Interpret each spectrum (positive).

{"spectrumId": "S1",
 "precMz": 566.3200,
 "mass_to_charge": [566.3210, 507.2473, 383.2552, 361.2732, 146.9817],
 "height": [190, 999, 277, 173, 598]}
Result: Likely the lipid LPC 20:4 (C28H50NO7P, [M+Na]+). RT = 393 s.
Peaks: 566.3210 C28H50NNaO7P+ precursor | 507.2473 C25H41NaO7P+ loss of C3H9N | 361.2732 C23H37O3+ | 146.9817 C2H5NaO4P+

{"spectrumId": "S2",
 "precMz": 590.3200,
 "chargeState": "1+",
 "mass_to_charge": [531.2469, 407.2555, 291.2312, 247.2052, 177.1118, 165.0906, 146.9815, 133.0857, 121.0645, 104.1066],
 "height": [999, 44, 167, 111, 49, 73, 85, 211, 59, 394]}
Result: Tentatively the lipid LPC 22:6 (C30H50NO7P, [M+Na]+). RT = 399 s.
Peaks: 531.2469 C27H41NaO7P+ loss of C3H9N | 291.2312 C19H31O2+ | 247.2052 C17H27O+ | 165.0906 C10H13O2+ | 146.9815 C2H5NaO4P+ | 121.0645 C8H9O+ | 104.1066 C5H14NO+

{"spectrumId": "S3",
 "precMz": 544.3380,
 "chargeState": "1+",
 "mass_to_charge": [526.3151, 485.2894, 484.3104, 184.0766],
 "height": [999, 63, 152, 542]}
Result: Ion formula probably C28H51NO7P+. A better scan would help confirm this. Some main peaks are unassigned, so the spectrum may be mixed. RT = 401 s

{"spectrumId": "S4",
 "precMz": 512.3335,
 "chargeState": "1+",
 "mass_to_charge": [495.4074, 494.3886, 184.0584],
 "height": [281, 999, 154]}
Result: Ion formula probably C24H51NO8P+. A better scan would help confirm this. Some main peaks are unassigned, so the spectrum may be mixed. RT = 403 s

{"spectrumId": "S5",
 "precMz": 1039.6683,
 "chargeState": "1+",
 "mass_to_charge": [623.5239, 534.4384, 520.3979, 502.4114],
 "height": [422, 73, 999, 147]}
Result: Ion formula probably C52H101N2O14P2+. A better scan would help confirm this. Some main peaks are unassigned, so the spectrum may be mixed. RT = 413 s

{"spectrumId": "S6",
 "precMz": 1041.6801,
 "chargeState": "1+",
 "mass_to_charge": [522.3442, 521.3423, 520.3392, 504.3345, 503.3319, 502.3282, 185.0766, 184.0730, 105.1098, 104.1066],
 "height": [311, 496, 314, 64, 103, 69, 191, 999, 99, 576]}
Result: Ion formula probably C52H101N2O14P2+. The selected precursor is its M+2 isotope peak. RT = 413 s

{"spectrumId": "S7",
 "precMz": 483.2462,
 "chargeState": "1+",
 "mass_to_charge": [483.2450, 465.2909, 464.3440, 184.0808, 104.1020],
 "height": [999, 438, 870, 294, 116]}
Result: Ion formula probably C23H41NaO7P+. Another ion of the same compound would help confirm this. Some main peaks are unassigned, so the spectrum may be mixed. RT = 415 s

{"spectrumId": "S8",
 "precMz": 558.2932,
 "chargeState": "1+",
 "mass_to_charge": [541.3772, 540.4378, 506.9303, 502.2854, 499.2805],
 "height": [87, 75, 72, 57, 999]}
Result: Likely the lipid LPC 18:2 (C26H50NO7P, [M+K]+). Another ion of the same compound would help confirm this. RT = 418 s

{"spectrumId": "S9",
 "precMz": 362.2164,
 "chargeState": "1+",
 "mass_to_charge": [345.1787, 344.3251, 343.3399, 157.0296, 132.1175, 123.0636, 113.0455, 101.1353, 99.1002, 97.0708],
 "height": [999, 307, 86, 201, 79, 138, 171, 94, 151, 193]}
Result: Composition C17H32NO7+; not identified further. A better scan would help confirm this. RT = 424 s

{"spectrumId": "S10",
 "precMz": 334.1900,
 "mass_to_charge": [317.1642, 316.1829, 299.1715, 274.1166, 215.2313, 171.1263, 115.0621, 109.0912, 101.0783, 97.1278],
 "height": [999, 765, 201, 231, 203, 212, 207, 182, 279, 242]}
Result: Mass differences fit NH3 to 317.1642. No confident formula. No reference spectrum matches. RT = 424 s

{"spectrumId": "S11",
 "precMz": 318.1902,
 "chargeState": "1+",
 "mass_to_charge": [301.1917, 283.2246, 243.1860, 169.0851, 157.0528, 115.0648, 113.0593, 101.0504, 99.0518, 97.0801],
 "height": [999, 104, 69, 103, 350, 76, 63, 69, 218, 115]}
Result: Composition C15H28NO6+; not identified further. A better scan would help confirm this. RT = 427 s

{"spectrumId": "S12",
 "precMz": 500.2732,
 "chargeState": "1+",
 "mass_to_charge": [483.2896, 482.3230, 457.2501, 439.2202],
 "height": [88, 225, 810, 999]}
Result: Composition C23H44NNaO7P+; not identified further. A better scan would help confirm this. RT = 428 s

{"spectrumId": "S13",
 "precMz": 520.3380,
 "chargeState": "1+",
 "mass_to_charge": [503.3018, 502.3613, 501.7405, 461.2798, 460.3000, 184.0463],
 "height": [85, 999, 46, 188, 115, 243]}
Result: Ion formula probably C26H51NO7P+. A better scan would help confirm this. Some main peaks are unassigned, so the spectrum may be mixed. RT = 434 s

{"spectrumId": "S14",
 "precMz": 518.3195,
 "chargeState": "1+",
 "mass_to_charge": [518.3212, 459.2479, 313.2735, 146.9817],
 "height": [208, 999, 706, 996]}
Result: Tentatively the lipid LPC 16:0 (C24H50NO7P, [M+Na]+). RT = 436 s.
Peaks: 518.3212 C24H50NNaO7P+ precursor | 459.2479 C21H41NaO7P+ loss of C3H9N | 313.2735 C19H37O3+ | 146.9817 C2H5NaO4P+

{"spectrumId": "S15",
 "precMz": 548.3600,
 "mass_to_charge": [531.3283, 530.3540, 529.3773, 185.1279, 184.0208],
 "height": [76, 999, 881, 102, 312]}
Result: Composition C28H53NO7P+; not identified further. The selected precursor is its M+2 isotope peak. RT = 443 s

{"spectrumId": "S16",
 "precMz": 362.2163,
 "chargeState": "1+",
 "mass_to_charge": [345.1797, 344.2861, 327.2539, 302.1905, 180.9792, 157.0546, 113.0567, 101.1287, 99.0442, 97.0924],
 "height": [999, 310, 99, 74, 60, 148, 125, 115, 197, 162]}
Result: Composition C17H32NO7+; not identified further. A better scan would help confirm this. RT = 445 s

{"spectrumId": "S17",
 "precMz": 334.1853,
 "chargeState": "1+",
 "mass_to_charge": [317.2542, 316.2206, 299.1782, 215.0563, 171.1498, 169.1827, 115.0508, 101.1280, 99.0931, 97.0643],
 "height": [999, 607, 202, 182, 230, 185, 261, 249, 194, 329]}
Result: Composition C15H28NO7+; not identified further. A better scan would help confirm this. RT = 446 s

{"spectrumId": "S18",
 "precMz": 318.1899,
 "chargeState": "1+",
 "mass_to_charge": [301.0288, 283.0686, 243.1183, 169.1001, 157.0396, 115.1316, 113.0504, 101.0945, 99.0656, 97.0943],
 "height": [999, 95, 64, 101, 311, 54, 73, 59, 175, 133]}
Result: Composition C15H28NO6+; not identified further. A better scan would help confirm this. Some main peaks are unassigned, so the spectrum may be mixed. RT = 449 s

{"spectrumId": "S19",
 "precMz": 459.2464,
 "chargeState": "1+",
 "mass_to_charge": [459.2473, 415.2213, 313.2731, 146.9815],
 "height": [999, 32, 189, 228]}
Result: [M+Na]+ of C21H41O7P; a weak lead is C=COP(=O)(O)OCC(O)COC(=O)CCCCCCCCCCCCCCC or something close to it. RT = 454 s.
Structure candidates for C21H41O7P [M+Na]+, most likely first: C=COP(=O)(O)OCC(O)COC(=O)CCCCCCCCCCCCCCC (0.25) | CCCCCCCCCCCCCCCC(=O)OCC(O)COP1(=O)OCCO1 (in silico) (0.10) | not listed (0.65)
Peaks: 459.2473 C21H41NaO7P+ precursor | 415.2213 C19H37NaO6P+ loss of C2H4O | 313.2731 C19H37O3+ loss of C2H4NaO4P | 146.9815 C2H5NaO4P+

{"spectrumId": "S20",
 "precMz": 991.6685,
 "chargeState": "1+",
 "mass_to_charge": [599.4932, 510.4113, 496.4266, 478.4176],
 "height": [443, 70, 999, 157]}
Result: Composition C48H101N2O14P2+; not identified further. A better scan would help confirm this. RT = 461 s

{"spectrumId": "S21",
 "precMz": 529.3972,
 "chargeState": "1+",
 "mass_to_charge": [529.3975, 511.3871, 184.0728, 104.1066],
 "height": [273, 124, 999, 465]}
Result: Mass differences fit H2O to 511.3871. Small ions: 104.1066 C5H14NO+. Ranked ion formulas (unconfirmed): C25H58N2O7P+ (95% of fragment height). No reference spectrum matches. RT = 465 s

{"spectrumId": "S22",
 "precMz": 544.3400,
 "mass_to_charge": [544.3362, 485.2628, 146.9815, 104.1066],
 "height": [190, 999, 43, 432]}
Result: Likely the lipid LPC 20:4 (C28H50NO7P, [M+H]+). RT = 466 s.
Peaks: 544.3362 C28H51NO7P+ precursor | 485.2628 C25H42O7P+ loss of C3H9N | 104.1066 C5H14NO+

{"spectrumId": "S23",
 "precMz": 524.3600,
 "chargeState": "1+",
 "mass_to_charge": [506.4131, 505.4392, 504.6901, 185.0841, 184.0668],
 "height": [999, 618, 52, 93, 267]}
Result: Composition C26H53NO7P+; not identified further. The selected precursor is its M+2 isotope peak. RT = 468 s

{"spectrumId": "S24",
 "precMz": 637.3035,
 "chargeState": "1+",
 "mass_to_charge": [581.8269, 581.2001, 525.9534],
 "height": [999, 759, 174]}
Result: Ion formula probably C33H51O8P2+. Another ion of the same compound would help confirm this. Some main peaks are unassigned, so the spectrum may be mixed. RT = 474 s

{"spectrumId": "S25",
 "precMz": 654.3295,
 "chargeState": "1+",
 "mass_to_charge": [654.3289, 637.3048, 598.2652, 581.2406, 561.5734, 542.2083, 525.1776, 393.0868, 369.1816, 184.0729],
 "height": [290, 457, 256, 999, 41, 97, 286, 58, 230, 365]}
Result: Ion formula probably C33H54NO8P2+. RT = 476 s.
Peaks: 654.3289 C33H54NO8P2+ precursor | 637.3048 C33H51O8P2+ loss of NH3 | 598.2652 C29H46NO8P2+ loss of C4H8 | 581.2406 C29H43O8P2+ loss of C4H11N | 525.1776 C25H35O8P2+ loss of C8H19N | 393.0868 C15H23O8P2+ | 369.1816 C19H30O5P+ | 184.0729 C5H15NO4P+

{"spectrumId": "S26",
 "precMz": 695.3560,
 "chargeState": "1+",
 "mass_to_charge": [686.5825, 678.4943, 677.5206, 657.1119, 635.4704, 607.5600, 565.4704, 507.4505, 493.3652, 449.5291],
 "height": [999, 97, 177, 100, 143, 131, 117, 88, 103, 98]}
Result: Ion formula probably C35H57N2O8P2+. Another ion of the same compound would help confirm this. RT = 477 s

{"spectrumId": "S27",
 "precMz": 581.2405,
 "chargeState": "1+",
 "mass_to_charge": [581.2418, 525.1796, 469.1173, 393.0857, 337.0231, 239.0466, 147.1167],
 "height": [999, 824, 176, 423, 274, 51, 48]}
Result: Mass differences fit C4H8 to 525.1796. Small ions: 147.1167 C11H15+. Ranked ion formulas (unconfirmed): C29H43O8P2+ (100% of fragment height). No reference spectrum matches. RT = 480 s

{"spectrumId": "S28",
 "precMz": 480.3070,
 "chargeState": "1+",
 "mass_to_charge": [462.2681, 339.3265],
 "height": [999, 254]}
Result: Composition C23H47NO7P+; not identified further. A better scan would help confirm this. Some main peaks are unassigned, so the spectrum may be mixed. RT = 483 s

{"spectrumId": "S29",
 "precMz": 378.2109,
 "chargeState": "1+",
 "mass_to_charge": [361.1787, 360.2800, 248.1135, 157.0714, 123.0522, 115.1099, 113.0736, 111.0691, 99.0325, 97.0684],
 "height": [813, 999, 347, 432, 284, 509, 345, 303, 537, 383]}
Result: Ion formula probably C17H32NO8+. A better scan would help confirm this. RT = 484 s

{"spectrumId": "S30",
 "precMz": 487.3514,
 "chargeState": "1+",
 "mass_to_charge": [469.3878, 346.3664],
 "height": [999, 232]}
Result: Ion formula probably C29H47N2O4+. A better scan would help confirm this. Some main peaks are unassigned, so the spectrum may be mixed. RT = 488 s

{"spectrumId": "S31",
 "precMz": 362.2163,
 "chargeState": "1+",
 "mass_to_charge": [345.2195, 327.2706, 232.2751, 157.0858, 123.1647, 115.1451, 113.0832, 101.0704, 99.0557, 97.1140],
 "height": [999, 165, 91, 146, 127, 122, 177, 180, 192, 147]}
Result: Composition C17H32NO7+; not identified further. A better scan would help confirm this. RT = 489 s

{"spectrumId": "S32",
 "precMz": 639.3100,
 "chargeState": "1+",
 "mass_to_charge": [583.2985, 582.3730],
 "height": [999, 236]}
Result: Ranked ion formulas (unconfirmed): C31H47N2O12+ (58% of fragment height). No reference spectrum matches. RT = 490 s

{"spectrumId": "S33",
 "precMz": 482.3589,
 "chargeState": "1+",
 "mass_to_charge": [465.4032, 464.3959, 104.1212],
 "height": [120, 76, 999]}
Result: Composition C24H53NO6P+; not identified further. A better scan would help confirm this. Some main peaks are unassigned, so the spectrum may be mixed. RT = 495 s

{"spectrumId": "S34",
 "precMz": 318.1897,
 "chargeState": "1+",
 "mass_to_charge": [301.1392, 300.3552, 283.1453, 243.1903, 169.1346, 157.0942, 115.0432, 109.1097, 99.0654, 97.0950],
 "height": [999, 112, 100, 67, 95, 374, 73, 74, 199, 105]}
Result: Composition C15H28NO6+; not identified further. A better scan would help confirm this. Some main peaks are unassigned, so the spectrum may be mixed. RT = 507 s

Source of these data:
Species: Homo sapiens
Mass spectrometer: LTQ Velos ETD
Preparation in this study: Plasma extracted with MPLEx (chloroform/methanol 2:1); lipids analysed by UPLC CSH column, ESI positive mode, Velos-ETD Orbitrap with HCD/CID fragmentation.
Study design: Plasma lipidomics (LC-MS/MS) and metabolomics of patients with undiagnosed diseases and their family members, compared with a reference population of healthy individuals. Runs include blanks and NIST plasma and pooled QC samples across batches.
Material: blood plasma
Method: LC-MS/MS lipidomics, positive mode
Dataset: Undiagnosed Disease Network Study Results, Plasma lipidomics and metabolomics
